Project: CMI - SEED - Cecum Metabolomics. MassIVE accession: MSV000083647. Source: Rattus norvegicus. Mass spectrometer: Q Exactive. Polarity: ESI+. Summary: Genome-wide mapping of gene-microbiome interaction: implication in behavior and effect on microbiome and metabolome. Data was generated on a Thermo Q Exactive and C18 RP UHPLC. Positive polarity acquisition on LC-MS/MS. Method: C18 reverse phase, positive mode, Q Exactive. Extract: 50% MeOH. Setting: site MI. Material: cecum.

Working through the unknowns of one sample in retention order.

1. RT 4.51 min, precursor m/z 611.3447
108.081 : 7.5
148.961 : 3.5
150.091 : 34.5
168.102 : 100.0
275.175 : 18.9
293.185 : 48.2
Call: Tentative composition C33H47N4O7+. Class: Tetrapyrroles and derivatives. A better scan would help confirm this. Confidence 0.83.

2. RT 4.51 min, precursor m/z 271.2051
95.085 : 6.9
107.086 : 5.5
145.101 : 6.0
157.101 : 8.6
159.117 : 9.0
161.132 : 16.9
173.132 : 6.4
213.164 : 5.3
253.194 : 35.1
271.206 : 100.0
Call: Composition C19H27O+; not identified further. A better scan would help confirm this. Confidence 0.90.
Ranked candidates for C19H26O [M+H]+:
Androsta-3,5-dien-17-one, CC12CCC3C(CC=C4C=CCCC43C)C1CCC2=O (0.08)
CC12CCC=C1C1C=CC3CC(=O)CCC3(C)C1CC2 (0.07)
CC12CCC3C(=CC=C4CCCCC43C)C1CCC2=O (0.06)
not listed (0.79)

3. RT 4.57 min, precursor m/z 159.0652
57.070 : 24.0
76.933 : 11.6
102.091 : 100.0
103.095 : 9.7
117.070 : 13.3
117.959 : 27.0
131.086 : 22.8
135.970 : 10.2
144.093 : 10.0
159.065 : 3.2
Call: Likely inorganic or metal-containing ion. A better scan would help confirm this. Confidence 0.78.

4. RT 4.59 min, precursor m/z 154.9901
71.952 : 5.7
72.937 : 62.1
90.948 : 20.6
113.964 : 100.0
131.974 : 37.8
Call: Likely inorganic or metal-containing ion. Confidence 0.80.

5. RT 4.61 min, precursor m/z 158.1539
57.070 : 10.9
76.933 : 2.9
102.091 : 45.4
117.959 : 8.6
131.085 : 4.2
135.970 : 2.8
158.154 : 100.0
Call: Ion C9H20NO+, likely [M+H]+ of C9H19NO; structure open. A better scan would help confirm this. Confidence 0.92.

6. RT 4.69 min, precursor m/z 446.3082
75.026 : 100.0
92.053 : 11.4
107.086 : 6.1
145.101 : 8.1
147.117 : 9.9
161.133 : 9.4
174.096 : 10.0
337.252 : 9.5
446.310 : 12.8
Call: Tentative composition C27H44NO2S+. Confidence 0.51.
Ranked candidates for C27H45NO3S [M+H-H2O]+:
CSCCNC(=O)CCC(C)C1CCC2C3C(=O)CC4CC(O)CCC4(C)C3CCC12C (in silico) (0.14)
not listed (0.86)

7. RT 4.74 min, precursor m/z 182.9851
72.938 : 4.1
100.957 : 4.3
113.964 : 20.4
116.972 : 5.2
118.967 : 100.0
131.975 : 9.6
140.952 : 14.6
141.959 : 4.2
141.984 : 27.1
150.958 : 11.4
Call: Likely inorganic or metal-containing ion. Confidence 0.80.

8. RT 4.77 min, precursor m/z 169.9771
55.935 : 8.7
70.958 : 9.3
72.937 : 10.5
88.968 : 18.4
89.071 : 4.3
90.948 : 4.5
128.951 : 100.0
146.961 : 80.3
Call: Likely inorganic or metal-containing ion. Confidence 0.80.
